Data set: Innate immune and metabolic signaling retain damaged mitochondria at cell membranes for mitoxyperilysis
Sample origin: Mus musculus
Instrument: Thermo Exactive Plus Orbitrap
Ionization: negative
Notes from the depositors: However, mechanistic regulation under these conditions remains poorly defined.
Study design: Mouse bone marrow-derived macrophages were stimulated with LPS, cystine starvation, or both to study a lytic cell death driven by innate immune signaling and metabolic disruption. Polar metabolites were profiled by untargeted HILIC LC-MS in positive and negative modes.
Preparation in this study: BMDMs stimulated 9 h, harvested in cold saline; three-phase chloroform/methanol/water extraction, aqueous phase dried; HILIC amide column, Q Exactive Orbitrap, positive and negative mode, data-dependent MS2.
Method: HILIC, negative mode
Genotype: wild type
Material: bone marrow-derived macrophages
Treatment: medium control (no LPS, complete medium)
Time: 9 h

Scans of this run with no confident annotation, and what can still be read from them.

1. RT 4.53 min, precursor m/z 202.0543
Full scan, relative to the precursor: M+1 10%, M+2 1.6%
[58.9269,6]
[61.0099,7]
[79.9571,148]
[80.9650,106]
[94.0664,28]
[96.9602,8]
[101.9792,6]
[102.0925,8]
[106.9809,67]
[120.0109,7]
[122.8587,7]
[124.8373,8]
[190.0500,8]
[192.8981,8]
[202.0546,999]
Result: Tentatively 2-(2,5-dimethylpyrrol-1-yl)ethanesulfonic acid, Cc1ccc(C)n1CCS(=O)(=O)O or a related isomer (C8H13NO3S, [M-H]-).
Fragment ions: m/z 202.0546 C8H12NO3S- precursor; m/z 106.9809 C2H3O3S- loss of C6H9N; m/z 102.0925 C5H12NO- loss of C3O2S; m/z 94.0664 C6H8N-; m/z 80.9650 HO3S-
Chance of each structure for C8H13NO3S [M-H]-: 2-(2,5-dimethylpyrrol-1-yl)ethanesulfonic acid, Cc1ccc(C)n1CCS(=O)(=O)O (0.46); something else (0.54)

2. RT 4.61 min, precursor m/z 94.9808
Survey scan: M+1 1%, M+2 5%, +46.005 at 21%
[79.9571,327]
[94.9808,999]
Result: [M-H]- of CH4O3S; best candidate, uncertain: Methanesulfonic acid, CS(=O)(=O)O. Class: Organic sulfonic acids and derivatives.
Chance of each structure for CH4O3S [M-H]-: Methanesulfonic acid, CS(=O)(=O)O (0.60); something else (0.40)

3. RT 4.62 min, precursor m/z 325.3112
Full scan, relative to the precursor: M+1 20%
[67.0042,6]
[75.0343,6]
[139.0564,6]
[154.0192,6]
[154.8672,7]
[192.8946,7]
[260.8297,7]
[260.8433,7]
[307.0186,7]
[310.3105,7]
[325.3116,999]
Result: Tentative composition C21H41O2-.

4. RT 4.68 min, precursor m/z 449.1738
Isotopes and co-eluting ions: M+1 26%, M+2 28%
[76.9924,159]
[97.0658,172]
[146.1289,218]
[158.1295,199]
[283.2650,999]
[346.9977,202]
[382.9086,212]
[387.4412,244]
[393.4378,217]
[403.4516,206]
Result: Low-mass fragments fit 158.1295 C7H16N3O-, 97.0658 C6H9O-. No formula scored well. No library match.

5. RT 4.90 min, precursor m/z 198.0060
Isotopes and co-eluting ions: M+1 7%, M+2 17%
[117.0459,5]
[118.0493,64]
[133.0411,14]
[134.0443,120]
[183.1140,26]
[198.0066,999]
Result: The ion is C7H5N2O3S-. What was isolated is the M+1 isotope of that ion.

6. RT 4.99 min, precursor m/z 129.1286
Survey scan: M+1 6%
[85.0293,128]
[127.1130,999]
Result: C8H17O-; most likely C8H18O as [M-H]-. No structure assigned.

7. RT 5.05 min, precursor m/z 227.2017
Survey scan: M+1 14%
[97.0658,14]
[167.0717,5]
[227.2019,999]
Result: The ion is C14H27O2-.
Fragment ions: m/z 227.2019 C14H27O2- precursor; m/z 97.0658 C6H9O-

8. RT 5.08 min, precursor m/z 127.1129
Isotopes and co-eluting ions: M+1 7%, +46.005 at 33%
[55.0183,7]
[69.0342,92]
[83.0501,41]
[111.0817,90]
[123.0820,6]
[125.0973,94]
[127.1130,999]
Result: The ion is C8H15O-.
Fragment ions: m/z 127.1130 C8H15O- precursor; m/z 111.0817 C7H11O- loss of CH4; m/z 83.0501 C5H7O- loss of C3H8; m/z 69.0342 C4H5O- loss of C4H10; m/z 55.0183 C3H3O- loss of C5H12

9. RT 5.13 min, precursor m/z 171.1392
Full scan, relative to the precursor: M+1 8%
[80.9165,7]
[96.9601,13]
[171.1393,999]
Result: Tentative composition C10H19O2-.

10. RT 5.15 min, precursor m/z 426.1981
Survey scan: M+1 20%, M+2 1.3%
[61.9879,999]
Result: Formula candidates: C17H32NO11- (56% of fragment height). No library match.

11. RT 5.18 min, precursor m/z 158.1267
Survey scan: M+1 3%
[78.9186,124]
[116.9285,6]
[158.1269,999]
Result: Tentative composition C9H17O2-. What was isolated is the M+1 isotope of that ion.

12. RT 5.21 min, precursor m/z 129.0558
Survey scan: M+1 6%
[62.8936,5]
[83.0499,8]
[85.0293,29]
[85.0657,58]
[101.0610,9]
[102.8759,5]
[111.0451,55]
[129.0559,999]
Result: The ion is C6H9O3-. This scan alone may not settle the call.
Fragment ions: m/z 129.0559 C6H9O3- precursor; m/z 111.0451 C6H7O2- loss of H2O; m/z 101.0610 C5H9O2- loss of CO; m/z 85.0657 C5H9O- loss of CO2; m/z 85.0293 C4H5O2- loss of C2H4O; m/z 83.0499 C5H7O- loss of CH2O2

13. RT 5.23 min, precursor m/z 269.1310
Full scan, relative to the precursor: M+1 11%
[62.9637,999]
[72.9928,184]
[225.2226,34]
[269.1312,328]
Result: Tentative composition C14H22O3P-.
Chance of each structure for C14H23O3P [M-H]-: (2,4-ditert-butylphenyl) dihydrogen phosphite, CC(C)(C)c1ccc(OP(O)O)c(C(C)(C)C)c1 (0.13); (3,5-ditert-butylphenyl) dihydrogen phosphite, CC(C)(C)c1cc(OP(O)O)cc(C(C)(C)C)c1 (0.03); something else (0.84)

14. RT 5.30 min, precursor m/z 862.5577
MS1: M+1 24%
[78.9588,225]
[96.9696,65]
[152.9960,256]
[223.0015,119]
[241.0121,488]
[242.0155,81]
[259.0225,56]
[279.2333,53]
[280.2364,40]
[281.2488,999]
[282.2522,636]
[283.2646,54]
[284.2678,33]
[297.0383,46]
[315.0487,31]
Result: Probably PI 36:2, C45H83O13P, as [M-H]-. What was isolated is the M+1 isotope of that ion.

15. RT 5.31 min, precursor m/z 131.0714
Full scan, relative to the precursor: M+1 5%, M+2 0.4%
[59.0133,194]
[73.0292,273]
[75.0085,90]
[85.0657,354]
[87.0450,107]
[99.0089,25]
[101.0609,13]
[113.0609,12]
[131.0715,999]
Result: The ion is C6H11O3-. This scan alone may not settle the call.
Fragment ions: m/z 131.0715 C6H11O3- precursor; m/z 87.0450 C4H7O2- loss of C2H4O; m/z 85.0657 C5H9O- loss of CH2O2; m/z 75.0085 C2H3O3- loss of C4H8; m/z 73.0292 C3H5O2- loss of C3H6O; m/z 59.0133 C2H3O2- loss of C4H8O

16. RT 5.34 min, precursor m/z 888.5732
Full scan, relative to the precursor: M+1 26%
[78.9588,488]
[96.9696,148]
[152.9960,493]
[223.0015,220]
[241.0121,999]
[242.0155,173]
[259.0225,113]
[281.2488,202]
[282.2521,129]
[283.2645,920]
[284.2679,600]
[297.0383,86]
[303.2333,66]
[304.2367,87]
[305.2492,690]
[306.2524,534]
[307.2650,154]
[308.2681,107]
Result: Probably PI 38:3, C47H85O13P, as [M-H]-. What was isolated is the M+1 isotope of that ion.

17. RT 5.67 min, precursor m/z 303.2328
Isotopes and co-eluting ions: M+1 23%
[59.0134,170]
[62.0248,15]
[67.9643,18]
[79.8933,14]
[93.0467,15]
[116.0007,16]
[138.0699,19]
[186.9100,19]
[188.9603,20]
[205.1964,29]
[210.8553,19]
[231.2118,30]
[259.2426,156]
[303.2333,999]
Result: Tentatively the lipid FA 20:4 (C20H32O2, [M-H]-). This scan alone may not settle the call.
Fragment ions: m/z 303.2333 C20H31O2- precursor; m/z 259.2426 C19H31- loss of CO2; m/z 231.2118 C17H27- loss of C3H4O2; m/z 205.1964 C15H25- loss of C5H6O2; m/z 59.0134 C2H3O2-

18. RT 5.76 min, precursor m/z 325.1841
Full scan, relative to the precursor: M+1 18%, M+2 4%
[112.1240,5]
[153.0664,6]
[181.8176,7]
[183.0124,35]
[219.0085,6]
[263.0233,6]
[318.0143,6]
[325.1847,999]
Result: Tentative composition C18H29O3S-.

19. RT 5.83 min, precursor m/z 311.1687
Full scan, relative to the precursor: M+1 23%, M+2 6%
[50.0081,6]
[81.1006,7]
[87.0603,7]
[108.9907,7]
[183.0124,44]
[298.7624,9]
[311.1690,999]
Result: Tentatively C11-LAS, CCCCCCC(CCCC)c1ccc(S(=O)(=O)O)cc1 or a related isomer (C17H28O3S, [M-H]-).
Fragment ions: m/z 311.1690 C17H27O3S- precursor; m/z 183.0124 C8H7O3S-
Chance of each structure for C17H28O3S [M-H]-: C11-LAS, CCCCCCC(CCCC)c1ccc(S(=O)(=O)O)cc1 (0.23); 4-undecan-3-ylbenzenesulfonic acid, CCCCCCCCC(CC)c1ccc(S(=O)(=O)O)cc1 (0.09); 4-undecylbenzenesulfonic acid, CCCCCCCCCCCc1ccc(S(=O)(=O)O)cc1 (0.05); something else (0.63)

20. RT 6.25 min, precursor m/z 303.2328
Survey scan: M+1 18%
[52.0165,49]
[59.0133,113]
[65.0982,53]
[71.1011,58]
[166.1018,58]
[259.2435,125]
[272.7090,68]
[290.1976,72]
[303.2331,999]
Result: C20H31O2-; most likely C20H32O2 as [M-H]-. No structure assigned.

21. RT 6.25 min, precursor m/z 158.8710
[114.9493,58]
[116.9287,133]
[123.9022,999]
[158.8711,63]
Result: Reads as inorganic or metal-containing ion.

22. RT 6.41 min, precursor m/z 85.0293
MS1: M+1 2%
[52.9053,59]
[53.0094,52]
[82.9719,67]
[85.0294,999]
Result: Tentative composition C4H5O2-. Possibly formed in the source.

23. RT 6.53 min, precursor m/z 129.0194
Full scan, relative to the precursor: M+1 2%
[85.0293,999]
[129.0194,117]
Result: C5H5O4-; most likely C5H6O4 as [M-H]-. No structure assigned.
Fragment ions: m/z 129.0194 C5H5O4- precursor; m/z 85.0293 C4H5O2- loss of CO2
Chance of each structure for C5H6O4 [M-H]-: Itaconic acid, C=C(CC(=O)O)C(=O)O (0.30); Citraconic acid, CC(=CC(=O)O)C(=O)O (0.09); something else (0.61)

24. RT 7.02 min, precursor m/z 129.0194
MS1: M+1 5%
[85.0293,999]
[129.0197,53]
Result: C5H5O4-; most likely C5H6O4 as [M-H]-. No structure assigned.
Fragment ions: m/z 129.0197 C5H5O4- precursor; m/z 85.0293 C4H5O2- loss of CO2
Chance of each structure for C5H6O4 [M-H]-: Itaconic acid, C=C(CC(=O)O)C(=O)O (0.12); 2-(4-oxooxetan-2-yl)acetic acid, O=C(O)CC1CC(=O)O1 (0.04); something else (0.84)

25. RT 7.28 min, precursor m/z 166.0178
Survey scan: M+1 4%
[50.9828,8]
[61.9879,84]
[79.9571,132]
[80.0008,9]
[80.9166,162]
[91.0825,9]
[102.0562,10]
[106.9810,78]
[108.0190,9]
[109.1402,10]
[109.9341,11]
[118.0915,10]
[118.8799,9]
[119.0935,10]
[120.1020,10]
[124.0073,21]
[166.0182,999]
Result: Reads as inorganic or metal-containing ion.
